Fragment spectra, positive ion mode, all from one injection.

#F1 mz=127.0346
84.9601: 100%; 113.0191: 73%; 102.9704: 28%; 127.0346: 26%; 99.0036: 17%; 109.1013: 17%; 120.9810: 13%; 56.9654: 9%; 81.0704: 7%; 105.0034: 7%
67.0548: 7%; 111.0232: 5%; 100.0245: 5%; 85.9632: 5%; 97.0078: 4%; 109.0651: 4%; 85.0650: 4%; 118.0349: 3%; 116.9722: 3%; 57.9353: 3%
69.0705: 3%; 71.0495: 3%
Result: Precursor loses C2H4 to 99.0036. By mass alone: 67.0548 C5H7+. Eluted at 17.3 min.

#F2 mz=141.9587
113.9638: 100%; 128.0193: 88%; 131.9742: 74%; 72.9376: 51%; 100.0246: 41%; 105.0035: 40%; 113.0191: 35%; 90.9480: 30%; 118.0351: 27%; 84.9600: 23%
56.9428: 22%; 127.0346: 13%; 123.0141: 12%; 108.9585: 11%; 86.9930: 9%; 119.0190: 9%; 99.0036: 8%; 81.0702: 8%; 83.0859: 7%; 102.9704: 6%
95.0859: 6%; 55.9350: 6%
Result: Likely iron adduct ion: FeC3H4NO2+. Eluted at 17.2 min.

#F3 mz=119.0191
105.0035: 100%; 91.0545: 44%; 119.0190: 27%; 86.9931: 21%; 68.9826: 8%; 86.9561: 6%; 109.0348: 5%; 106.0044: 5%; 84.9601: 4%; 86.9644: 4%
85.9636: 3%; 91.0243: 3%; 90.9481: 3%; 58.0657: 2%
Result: Likely magnesium adduct ion: MgC2H7O4+. Eluted at 17.2 min.

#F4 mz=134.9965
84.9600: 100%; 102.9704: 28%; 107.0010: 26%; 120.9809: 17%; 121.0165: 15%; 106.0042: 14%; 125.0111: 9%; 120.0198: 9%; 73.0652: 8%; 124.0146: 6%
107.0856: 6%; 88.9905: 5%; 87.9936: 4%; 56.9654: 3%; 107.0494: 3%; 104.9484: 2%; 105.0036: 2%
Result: Likely metal adduct ion. Eluted at 17.2 min.

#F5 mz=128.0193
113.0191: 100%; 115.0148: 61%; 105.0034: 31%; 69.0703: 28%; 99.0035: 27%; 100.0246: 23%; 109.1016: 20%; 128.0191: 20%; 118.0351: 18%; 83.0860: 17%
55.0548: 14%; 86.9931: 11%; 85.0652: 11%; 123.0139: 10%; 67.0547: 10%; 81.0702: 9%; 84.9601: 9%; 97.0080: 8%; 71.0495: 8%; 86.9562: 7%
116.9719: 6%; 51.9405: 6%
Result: Precursor loses CO to 100.0246. Eluted at 17.3 min.

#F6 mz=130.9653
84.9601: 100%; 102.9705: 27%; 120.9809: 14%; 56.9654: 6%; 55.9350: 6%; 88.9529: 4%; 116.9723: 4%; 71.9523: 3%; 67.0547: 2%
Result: Likely inorganic or metal-containing ion. Eluted at 17.2 min.

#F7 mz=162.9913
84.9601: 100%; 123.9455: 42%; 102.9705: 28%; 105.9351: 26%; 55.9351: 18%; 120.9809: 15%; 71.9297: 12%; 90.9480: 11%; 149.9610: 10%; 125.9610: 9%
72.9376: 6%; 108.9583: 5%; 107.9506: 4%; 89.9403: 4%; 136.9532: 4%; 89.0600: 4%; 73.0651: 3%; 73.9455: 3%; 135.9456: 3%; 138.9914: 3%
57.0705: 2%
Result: Likely inorganic or metal-containing ion. Eluted at 17.2 min.

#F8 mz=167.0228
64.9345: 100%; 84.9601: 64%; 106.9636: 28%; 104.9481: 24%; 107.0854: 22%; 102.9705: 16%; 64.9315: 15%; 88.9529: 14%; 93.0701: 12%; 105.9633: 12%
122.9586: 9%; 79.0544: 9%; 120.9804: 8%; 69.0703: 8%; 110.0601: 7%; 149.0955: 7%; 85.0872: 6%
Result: Likely inorganic or metal-containing ion. Eluted at 17.2 min.

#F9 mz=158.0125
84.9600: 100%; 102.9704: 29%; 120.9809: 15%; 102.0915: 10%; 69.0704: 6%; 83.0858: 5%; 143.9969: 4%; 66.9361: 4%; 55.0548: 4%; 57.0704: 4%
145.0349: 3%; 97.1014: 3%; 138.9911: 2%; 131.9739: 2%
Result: Likely calcium adduct ion: CaC4H8NO3+. Eluted at 17.2 min.

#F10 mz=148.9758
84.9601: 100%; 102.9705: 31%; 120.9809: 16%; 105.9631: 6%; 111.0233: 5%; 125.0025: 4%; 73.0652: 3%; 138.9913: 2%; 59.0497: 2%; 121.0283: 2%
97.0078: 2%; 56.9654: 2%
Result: Precursor loses CO to 120.9809, CH2O2 to 102.9705, CH2O2 + H2O to 84.9601. Eluted at 17.3 min.

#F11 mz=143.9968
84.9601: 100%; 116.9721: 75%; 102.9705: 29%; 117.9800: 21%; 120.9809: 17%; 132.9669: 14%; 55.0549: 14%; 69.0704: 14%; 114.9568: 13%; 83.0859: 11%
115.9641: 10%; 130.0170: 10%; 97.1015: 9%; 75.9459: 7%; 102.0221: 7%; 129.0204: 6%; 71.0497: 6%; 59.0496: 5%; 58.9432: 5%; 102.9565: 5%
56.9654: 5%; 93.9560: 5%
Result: Likely inorganic or metal-containing ion. Eluted at 17.2 min.

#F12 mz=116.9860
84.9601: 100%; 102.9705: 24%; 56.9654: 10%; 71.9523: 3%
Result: Likely inorganic or metal-containing ion. Eluted at 17.2 min.

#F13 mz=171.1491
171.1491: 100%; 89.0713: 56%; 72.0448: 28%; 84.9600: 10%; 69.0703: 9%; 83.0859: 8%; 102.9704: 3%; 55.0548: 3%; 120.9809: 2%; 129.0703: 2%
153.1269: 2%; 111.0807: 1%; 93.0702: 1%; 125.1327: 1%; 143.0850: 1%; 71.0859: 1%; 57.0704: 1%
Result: [M+H]+ of C9H18N2O; best candidate, uncertain: 3-Cyclohexyl-1,1-dimethylurea, CN(C)C(=O)NC1CCCCC1. Eluted at 17.2 min.
Structure candidates for C9H18N2O [M+H]+, most likely first: 0.62 3-Cyclohexyl-1,1-dimethylurea, CN(C)C(=O)NC1CCCCC1; 0.38 other
Annotated peaks: 171.1491 = C9H19N2O+ precursor; 89.0713 = C3H9N2O+ loss of C6H10; 83.0859 = C6H11+ loss of C3H8N2O; 72.0448 = C3H6NO+ loss of C6H13N; 69.0703 = C5H9+; 55.0548 = C4H7+

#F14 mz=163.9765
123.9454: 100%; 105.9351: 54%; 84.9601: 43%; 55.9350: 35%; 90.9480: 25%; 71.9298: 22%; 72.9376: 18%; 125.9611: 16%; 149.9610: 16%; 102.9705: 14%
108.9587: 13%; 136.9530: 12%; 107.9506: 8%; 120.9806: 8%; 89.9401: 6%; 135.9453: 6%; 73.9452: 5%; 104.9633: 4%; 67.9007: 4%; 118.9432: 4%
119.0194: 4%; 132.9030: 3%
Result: Likely inorganic or metal-containing ion. Eluted at 17.3 min.

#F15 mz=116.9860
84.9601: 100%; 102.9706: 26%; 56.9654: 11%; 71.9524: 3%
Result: Likely inorganic or metal-containing ion. Eluted at 17.3 min.

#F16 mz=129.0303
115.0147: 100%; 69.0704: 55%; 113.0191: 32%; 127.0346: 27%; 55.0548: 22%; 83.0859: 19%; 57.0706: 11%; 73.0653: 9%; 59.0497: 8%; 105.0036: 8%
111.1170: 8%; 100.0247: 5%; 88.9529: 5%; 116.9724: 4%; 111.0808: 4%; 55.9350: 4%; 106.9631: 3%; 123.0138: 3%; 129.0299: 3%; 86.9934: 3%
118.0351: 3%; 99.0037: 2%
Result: Unassigned. Eluted at 17.2 min.

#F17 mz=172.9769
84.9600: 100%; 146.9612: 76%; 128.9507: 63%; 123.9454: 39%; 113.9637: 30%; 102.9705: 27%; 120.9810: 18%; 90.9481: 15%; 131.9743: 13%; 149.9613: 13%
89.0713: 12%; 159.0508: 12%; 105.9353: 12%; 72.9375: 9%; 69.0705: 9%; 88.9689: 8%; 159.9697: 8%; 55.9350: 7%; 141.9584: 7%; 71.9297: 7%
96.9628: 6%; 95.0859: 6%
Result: Likely inorganic or metal-containing ion. Eluted at 17.3 min.

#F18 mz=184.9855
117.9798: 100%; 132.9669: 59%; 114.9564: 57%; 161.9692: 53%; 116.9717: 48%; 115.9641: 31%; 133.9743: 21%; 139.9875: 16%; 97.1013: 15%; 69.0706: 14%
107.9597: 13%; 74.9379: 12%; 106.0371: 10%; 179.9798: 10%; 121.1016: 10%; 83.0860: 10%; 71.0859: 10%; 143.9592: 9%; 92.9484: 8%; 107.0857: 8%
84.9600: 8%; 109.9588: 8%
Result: Likely inorganic or metal-containing ion. Eluted at 17.2 min.

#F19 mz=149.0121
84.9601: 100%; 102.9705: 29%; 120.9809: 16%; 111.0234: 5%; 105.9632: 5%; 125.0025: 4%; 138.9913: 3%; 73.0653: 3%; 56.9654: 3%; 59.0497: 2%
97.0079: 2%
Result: Likely calcium adduct ion: CaC3H9O4+. Eluted at 17.2 min.

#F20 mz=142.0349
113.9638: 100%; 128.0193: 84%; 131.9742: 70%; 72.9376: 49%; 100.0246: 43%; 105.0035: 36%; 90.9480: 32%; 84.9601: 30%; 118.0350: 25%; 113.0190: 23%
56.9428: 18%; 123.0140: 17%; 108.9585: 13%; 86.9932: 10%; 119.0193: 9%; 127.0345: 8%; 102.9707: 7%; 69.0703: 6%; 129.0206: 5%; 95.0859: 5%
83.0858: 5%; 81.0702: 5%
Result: Precursor loses C2H2O to 100.0246. Eluted at 17.3 min.

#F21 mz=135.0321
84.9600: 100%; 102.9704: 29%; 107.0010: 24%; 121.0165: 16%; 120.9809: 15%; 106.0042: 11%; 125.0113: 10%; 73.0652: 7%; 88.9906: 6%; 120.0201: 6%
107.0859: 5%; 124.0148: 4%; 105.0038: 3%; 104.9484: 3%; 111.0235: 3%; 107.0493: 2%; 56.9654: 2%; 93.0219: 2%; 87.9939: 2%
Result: Likely magnesium adduct ion: MgC3H11O2S+. Eluted at 17.2 min.

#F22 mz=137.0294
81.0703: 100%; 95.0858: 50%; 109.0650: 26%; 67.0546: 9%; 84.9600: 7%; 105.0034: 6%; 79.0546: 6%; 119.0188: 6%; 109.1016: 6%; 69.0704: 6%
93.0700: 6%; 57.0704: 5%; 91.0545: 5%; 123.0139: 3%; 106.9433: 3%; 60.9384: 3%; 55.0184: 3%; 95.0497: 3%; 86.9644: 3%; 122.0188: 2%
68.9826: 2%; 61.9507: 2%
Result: Unassigned. Eluted at 17.3 min.

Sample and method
Organism: Pavona decussata
MS platform: ThermoTM Q-ExactiveTM mass spectrometer
Preparation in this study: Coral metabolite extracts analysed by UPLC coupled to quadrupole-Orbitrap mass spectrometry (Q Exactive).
This injection: material: coral
Data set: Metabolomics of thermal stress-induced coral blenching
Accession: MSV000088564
